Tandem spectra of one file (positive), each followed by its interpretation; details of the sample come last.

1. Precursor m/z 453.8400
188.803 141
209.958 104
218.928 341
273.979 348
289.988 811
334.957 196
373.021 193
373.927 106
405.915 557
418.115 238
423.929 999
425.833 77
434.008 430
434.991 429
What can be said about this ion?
Likely inorganic or metal-containing ion. Retention 7.2 min.

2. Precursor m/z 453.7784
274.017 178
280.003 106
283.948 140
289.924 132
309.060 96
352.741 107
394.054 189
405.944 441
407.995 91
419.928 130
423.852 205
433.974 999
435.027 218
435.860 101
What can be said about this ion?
Likely inorganic or metal-containing ion. Retention 7.1 min.

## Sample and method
Species: Fungi
Instrument: amaZon X
Preparation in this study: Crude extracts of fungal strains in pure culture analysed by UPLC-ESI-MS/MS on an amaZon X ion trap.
Run details: material: crude extract of pure fungal culture; setting: root endosphere isolate; method: UPLC-ESI-MS/MS, amaZon X
Project: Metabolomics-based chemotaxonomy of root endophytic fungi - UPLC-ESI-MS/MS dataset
Tags: Endophytes, Fungi
